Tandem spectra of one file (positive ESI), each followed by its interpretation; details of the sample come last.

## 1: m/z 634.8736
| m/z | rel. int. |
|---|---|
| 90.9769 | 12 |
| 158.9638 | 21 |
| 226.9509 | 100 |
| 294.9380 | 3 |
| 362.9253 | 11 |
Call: Likely inorganic or metal-containing ion. Eluted at 111 s.

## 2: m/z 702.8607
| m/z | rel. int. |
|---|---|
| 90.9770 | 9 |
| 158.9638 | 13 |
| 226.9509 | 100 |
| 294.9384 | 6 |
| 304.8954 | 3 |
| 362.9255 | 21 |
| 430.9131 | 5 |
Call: Probably not a sample metabolite as such: salt cluster ion, C7H14O21P2Na9+. Eluted at 111 s.

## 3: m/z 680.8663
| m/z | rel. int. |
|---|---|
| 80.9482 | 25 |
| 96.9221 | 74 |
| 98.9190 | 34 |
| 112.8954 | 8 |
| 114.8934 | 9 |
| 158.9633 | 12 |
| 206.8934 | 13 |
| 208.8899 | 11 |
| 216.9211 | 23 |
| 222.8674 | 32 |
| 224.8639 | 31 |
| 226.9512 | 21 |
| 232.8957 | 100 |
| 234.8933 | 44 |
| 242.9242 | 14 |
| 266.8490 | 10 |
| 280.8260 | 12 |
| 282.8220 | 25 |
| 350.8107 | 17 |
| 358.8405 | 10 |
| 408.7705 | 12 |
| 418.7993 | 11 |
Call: Likely inorganic or metal-containing ion. Eluted at 112 s.

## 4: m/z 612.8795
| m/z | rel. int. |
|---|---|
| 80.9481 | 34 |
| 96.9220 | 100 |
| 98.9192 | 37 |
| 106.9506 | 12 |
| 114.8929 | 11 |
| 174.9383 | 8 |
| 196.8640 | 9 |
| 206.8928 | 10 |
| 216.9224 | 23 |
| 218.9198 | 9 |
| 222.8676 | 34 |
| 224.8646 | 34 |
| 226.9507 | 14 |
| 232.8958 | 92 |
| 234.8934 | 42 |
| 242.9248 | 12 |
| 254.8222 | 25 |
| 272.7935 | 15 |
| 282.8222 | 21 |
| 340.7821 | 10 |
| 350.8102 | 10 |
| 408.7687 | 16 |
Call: Likely inorganic or metal-containing ion. Eluted at 112 s.

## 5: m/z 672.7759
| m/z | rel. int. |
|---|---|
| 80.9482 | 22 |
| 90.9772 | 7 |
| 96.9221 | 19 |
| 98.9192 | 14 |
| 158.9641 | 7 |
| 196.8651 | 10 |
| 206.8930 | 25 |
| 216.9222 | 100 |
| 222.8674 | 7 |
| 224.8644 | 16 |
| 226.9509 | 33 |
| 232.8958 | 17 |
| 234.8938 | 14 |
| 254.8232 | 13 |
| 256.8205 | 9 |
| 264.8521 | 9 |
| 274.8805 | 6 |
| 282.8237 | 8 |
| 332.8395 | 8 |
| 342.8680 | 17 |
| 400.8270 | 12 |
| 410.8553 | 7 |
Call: Likely inorganic or metal-containing ion. Eluted at 112 s.

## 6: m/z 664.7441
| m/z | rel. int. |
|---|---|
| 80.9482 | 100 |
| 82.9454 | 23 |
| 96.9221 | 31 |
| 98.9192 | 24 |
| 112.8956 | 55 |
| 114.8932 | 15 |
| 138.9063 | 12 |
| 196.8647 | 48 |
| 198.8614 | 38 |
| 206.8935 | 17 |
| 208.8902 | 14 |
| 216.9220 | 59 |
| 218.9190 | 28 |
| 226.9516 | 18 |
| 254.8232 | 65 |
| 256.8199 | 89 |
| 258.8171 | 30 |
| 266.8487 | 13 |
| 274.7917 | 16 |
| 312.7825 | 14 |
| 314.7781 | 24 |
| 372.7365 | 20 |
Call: Likely inorganic or metal-containing ion. Eluted at 112 s.

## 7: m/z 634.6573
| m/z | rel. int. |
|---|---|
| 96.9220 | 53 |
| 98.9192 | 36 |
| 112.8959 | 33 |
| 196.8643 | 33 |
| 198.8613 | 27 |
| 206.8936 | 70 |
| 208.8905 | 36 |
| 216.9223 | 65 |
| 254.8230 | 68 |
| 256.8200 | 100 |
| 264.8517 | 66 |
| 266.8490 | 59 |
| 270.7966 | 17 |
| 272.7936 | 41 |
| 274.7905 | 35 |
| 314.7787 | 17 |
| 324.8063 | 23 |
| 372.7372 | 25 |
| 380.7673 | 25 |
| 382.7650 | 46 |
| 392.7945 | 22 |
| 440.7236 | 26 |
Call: Likely inorganic or metal-containing ion. Eluted at 113 s.

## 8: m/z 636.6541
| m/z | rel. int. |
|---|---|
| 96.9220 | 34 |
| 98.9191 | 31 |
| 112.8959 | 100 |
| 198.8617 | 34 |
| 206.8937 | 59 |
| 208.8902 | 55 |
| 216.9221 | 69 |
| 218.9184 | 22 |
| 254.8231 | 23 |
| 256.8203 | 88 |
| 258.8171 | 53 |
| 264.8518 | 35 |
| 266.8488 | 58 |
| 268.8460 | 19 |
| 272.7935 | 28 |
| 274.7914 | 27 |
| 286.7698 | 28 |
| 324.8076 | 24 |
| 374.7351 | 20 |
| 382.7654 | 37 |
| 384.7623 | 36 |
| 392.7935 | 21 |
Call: Likely inorganic or metal-containing ion. Eluted at 113 s.

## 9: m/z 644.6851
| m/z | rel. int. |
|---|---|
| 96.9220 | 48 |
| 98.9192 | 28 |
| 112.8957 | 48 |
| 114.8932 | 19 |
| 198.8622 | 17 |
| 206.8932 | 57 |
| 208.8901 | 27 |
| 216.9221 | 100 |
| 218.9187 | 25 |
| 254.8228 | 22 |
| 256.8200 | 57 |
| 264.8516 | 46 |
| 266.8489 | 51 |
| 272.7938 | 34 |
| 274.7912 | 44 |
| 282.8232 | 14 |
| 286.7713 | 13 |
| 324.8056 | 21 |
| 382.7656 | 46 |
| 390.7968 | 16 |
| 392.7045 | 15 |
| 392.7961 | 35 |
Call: Likely inorganic or metal-containing ion. Eluted at 113 s.

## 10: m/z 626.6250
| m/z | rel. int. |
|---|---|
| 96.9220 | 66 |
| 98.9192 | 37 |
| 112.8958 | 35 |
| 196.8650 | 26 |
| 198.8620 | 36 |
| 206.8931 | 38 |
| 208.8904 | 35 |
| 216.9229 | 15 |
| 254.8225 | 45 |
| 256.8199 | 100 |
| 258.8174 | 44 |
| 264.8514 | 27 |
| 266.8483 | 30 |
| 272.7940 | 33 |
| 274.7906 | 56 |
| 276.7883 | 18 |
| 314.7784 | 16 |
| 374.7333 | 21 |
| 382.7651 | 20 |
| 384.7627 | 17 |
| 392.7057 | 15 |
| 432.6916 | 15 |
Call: Likely inorganic or metal-containing ion. Eluted at 113 s.

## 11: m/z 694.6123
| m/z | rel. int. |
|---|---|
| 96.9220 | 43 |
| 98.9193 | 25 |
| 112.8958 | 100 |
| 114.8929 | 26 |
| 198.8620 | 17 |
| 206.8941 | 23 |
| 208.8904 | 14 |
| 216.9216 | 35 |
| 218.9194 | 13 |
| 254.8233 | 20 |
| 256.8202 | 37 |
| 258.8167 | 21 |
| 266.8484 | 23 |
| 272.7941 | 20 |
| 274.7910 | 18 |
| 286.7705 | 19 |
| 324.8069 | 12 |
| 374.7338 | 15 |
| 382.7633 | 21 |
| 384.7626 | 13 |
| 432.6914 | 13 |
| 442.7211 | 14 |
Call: Likely inorganic or metal-containing ion. Eluted at 113 s.

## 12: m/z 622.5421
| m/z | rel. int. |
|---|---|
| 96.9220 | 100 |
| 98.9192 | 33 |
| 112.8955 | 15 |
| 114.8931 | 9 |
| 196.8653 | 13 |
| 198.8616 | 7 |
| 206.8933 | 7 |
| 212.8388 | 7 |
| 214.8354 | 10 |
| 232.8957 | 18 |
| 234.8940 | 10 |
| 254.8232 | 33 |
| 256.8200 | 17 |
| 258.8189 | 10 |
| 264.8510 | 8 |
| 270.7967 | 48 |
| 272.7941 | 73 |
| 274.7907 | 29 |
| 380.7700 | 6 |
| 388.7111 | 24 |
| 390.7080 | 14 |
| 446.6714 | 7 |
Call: Likely inorganic or metal-containing ion. Eluted at 113 s.

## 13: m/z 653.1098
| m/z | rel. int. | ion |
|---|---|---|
| 52.0003 | 2 |  |
| 69.9173 | 3 |  |
| 88.9235 | 2 |  |
| 112.0506 | 100 | C4H6N3O+ |
| 136.0615 | 56 | C5H6N5+ |
| 142.1728 | 3 |  |
| 145.8948 | 3 |  |
| 176.9936 | 5 |  |
| 190.0608 | 3 |  |
| 226.0821 | 18 |  |
| 272.2039 | 3 |  |
| 288.0344 | 4 |  |
| 306.0472 | 8 |  |
| 309.8244 | 3 |  |
| 335.9115 | 3 |  |
| 335.9592 | 11 |  |
| 343.0242 | 3 |  |
| 348.0696 | 6 |  |
| 420.0797 | 24 |  |
| 425.0446 | 5 |  |
| 542.0659 | 8 |  |
| 555.1368 | 14 |  |
Call: [M+H]+ of C19H26N8O14P2; a weak lead is Nc1ccn(C2OC(COP(=O)(O)OC3C(COP(=O)(O)O)OC(n4cnc5c(N)ncnc54)C3O)C(O)C2O)c(=O)n1 or something close to it. Likely class: Pyrimidine nucleotides. Eluted at 177 s.
Chance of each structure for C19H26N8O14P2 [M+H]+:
- 11% Nc1ccn(C2OC(COP(=O)(O)OC3C(CO)OC(n4cnc5c(N)ncnc54)C3OP(=O)(O)O)C(O)C2O)c(=O)n1
- 10% Nc1ccn(C2OC(COP(=O)(O)OC3C(COP(=O)(O)O)OC(n4cnc5c(N)ncnc54)C3O)C(O)C2O)c(=O)n1
- 7% Nc1ccn(C2OC(COP(=O)(O)OC3C(CO)OC(n4cnc5c(N)ncnc54)C3O)C(OP(=O)(O)O)C2O)c(=O)n1
- 3% Nc1ccn(C2OC(COP(=O)(O)OC3C(O)C(COP(=O)(O)O)OC3n3cnc4c(N)ncnc43)C(O)C2O)c(=O)n1
- 69% none of these

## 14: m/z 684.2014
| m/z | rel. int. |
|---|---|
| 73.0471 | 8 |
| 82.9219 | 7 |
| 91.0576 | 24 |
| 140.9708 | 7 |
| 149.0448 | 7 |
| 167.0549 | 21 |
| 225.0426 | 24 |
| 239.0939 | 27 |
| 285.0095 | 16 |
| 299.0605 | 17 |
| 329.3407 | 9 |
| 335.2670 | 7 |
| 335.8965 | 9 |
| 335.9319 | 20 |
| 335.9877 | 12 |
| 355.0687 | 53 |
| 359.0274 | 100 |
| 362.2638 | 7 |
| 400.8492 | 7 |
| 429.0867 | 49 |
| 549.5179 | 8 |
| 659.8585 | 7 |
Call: Likely siloxane background ion. Eluted at 196 s.

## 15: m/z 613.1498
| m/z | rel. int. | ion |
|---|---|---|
| 70.0199 | 2 |  |
| 78.0915 | 2 |  |
| 97.0287 | 96 | C5H5O2+ |
| 125.0860 | 3 |  |
| 136.0616 | 100 | C5H6N5+ |
| 152.0565 | 31 | C5H6N5O+ |
| 181.0488 | 7 |  |
| 205.0327 | 3 |  |
| 232.0829 | 7 |  |
| 250.0923 | 6 |  |
| 259.0768 | 3 |  |
| 268.1031 | 13 |  |
| 309.0359 | 7 |  |
| 348.0698 | 70 |  |
| 437.3516 | 3 |  |
| 444.0899 | 8 | C17H14N7O8+ loss of C3H12N3O3P |
| 462.1009 | 48 |  |
| 470.9227 | 4 |  |
| 478.0964 | 5 |  |
| 526.5776 | 3 |  |
Call: Ion C20H26N10O11P+, likely [M+H]+ of C20H25N10O11P; structure open. Likely class: Purine nucleotides. Eluted at 198 s.
Chance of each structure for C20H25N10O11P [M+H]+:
- 14% Nc1nc2c(ncn2C2OC(CO)C(OP(=O)(O)OCC3OC(n4cnc5c(N)ncnc54)C(O)C3O)C2O)c(=O)[nH]1
- 10% Nc1nc2c(ncn2C2OC(CO)C(O)C2OP(=O)(O)OCC2OC(n3cnc4c(N)ncnc43)C(O)C2O)c(=O)[nH]1
- 8% Nc1nc2c(ncn2C2OC(COP(=O)(O)OC3C(CO)OC(n4cnc5c(N)ncnc54)C3O)C(O)C2O)c(=O)[nH]1
- 68% none of these

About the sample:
Organism or sample type: Microcystis aeruginosa
Instrument: Orbitrap Fusion
Strain: PCC7806
Material: cyanobacterial culture
Data set: Microcystis cobalamin chemotyping
MassIVE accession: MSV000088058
